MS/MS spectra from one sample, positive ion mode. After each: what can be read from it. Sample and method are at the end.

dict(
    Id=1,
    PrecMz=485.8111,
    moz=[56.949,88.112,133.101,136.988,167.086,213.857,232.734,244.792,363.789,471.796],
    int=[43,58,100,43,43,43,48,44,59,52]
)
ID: Reads as inorganic or metal-containing ion. The spectrum may be mixed. Retention time: 4.8 min. Energy setting: 21.

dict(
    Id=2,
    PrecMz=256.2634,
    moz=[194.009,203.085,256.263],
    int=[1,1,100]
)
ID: Composition C16H34NO+; not identified further. This scan alone may not settle the call. Retention time: 4.8 min. Energy setting: 21.

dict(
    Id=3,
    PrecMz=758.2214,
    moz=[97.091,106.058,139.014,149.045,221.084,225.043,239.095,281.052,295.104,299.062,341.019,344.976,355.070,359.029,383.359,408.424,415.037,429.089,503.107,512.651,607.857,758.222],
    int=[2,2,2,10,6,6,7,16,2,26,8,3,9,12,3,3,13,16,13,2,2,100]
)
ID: Unassigned. Retention time: 4.8 min. Energy setting: 21.

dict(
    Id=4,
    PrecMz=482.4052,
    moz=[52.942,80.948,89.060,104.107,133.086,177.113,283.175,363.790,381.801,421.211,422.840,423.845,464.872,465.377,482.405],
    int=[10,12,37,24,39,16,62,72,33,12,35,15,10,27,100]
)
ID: Tentative composition C25H56NO7+. Class: Organooxygen compounds. This scan alone may not settle the call. Retention time: 4.8 min. Energy setting: 21.
Fragment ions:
  283.175 = C12H27O7+ (loss of C13H29N)
  465.377 = C25H53O7+ (loss of NH3)
  482.405 = C25H56NO7+ (precursor)

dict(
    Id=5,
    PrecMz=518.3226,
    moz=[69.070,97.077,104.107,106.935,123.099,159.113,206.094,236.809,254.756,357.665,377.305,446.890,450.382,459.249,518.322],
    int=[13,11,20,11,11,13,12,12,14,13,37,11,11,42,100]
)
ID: Likely the lipid LPC 16:0 (C24H50NO7P, [M+Na]+). This scan alone may not settle the call. Retention time: 4.8 min. Energy setting: 21.
Fragment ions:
  69.070 = C5H9+
  104.107 = C5H14NO+
  459.249 = C21H41NaO7P+ (loss of C3H9N)
  518.322 = C24H50NNaO7P+ (precursor)

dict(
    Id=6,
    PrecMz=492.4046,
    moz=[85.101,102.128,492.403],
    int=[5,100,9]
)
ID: Tentatively CCCCCCNC(=O)CCC(C)C1CCC2C3C(O)CC4CC(O)CCC4(C)C3CC(O)C12C (C30H53NO4, [M+H]+). Retention time: 4.8 min. Energy setting: 21.
Fragment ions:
  85.101 = C6H13+
  102.128 = C6H16N+
  492.403 = C30H54NO4+ (precursor)
Candidates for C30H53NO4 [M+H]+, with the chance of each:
  CCCCCCNC(=O)CCC(C)C1CCC2C3C(O)CC4CC(O)CCC4(C)C3CC(O)C12C: 0.51
  CCCCCCNC(=O)CCC(C)C1CCC2C3C(O)C(O)C4CC(O)CCC4(C)C3CCC12C (in silico): 0.04
  other: 0.45

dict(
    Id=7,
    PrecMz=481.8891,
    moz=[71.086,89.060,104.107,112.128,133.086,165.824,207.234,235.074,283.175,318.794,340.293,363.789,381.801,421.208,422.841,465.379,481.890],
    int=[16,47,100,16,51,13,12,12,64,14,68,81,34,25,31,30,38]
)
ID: Unknown. Retention time: 4.8 min. Energy setting: 21.

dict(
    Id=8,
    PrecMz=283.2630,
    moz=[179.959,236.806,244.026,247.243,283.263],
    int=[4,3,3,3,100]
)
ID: Tentative composition C18H35O2+. Retention time: 4.8 min. Energy setting: 21.

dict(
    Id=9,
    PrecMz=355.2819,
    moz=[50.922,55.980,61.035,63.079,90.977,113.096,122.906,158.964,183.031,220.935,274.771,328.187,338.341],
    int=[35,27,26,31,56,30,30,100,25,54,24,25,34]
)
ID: Reads as siloxane background ion. This scan alone may not settle the call. Retention time: 4.8 min. Energy setting: 21.

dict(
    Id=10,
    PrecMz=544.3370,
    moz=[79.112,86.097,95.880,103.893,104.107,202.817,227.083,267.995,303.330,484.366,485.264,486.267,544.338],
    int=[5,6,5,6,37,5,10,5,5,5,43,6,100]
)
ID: C26H52NNaO7P+; most likely C26H52NO7P as [M+Na]+. No structure assigned. Class: Glycerophospholipids. Retention time: 4.8 min. Energy setting: 21.
Fragment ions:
  86.097 = C5H12N+
  104.107 = C5H14NO+
  485.264 = C23H43NaO7P+ (loss of C3H9N)
  544.338 = C26H52NNaO7P+ (precursor)

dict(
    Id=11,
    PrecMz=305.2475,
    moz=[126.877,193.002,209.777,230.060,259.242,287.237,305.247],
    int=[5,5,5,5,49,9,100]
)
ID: C20H33O2+; most likely C20H32O2 as [M+H]+. No structure assigned. Retention time: 4.8 min. Energy setting: 21.
Fragment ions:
  259.242 = C19H31+ (loss of CH2O2)
  287.237 = C20H31O+ (loss of H2O)
  305.247 = C20H33O2+ (precursor)
Candidates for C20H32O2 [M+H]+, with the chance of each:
  8-Abietenic acid, CC(C)C1CCC2=C(CCC3C(C)(C(=O)O)CCCC23C)C1: 0.19
  8(14)-Abietenic acid, CC(C)C1C=C2CCC3C(C)(C(=O)O)CCCC3(C)C2CC1: 0.05
  other: 0.76

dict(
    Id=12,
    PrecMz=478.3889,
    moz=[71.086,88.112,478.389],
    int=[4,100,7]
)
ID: Tentative composition C29H52NO4+. Class: Steroids and steroid derivatives. Retention time: 4.8 min. Energy setting: 21.
Fragment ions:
  71.086 = C5H11+
  88.112 = C5H14N+
  478.389 = C29H52NO4+ (precursor)

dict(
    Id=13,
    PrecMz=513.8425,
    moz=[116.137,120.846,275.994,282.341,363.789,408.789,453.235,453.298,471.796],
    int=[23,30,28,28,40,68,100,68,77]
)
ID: Reads as inorganic or metal-containing ion. This scan alone may not settle the call. Retention time: 4.9 min. Energy setting: 21.

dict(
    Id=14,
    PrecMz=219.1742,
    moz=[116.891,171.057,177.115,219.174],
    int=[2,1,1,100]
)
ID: Tentative composition C15H23O+. This scan alone may not settle the call. Retention time: 4.9 min. Energy setting: 21.

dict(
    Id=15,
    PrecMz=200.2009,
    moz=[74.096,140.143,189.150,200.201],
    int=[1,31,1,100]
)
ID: C12H26NO+; most likely C12H25NO as [M+H]+. No structure assigned. Retention time: 4.9 min. Energy setting: 21.
Fragment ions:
  140.143 = C9H18N+ (loss of C3H8O)
  200.201 = C12H26NO+ (precursor)

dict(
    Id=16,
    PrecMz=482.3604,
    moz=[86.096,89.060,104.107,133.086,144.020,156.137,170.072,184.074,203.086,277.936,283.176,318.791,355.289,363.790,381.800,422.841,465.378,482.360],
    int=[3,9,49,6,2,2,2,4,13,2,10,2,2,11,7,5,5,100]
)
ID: A weak lead: LPC O-16:0, C24H52NO6P, [M+H]+. This scan alone may not settle the call. Retention time: 4.9 min. Energy setting: 21.
Fragment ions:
  86.096 = C5H12N+
  104.107 = C5H14NO+
  184.074 = C5H15NO4P+
  482.360 = C24H53NO6P+ (precursor)

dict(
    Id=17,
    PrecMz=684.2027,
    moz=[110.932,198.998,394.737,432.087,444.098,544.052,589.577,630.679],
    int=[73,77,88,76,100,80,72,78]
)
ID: Reads as siloxane background ion. This scan alone may not settle the call. Retention time: 4.9 min. Energy setting: 21.

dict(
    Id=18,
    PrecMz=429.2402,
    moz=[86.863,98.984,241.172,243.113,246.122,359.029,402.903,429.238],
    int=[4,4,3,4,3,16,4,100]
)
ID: Reads as siloxane background ion. This scan alone may not settle the call. Retention time: 4.9 min. Energy setting: 21.

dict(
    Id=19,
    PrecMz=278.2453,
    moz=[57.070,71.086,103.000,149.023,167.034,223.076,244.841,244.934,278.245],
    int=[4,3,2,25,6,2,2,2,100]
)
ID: Composition C16H33NNaO+; not identified further. This ion alone may not settle the call. Retention time: 4.9 min. Energy setting: 21.

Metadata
Sample origin: Homo sapiens; human cytomegalovirus
MS platform: Thermo Orbitrap Exploris 240
Study design: Human foreskin fibroblasts infected with HCMV were treated with the viral DNA synthesis inhibitor phosphonoacetic acid or water vehicle. The study tests whether late viral gene expression is required for the increase in phosphatidylcholine lipids seen in infection.
Material: cultured primary fibroblast cells
Strain: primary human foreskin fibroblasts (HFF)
Treatment: HCMV infection with vehicle (water)
Time: 72 hours post infection
Method: positive mode, reversed phase C18
Dataset: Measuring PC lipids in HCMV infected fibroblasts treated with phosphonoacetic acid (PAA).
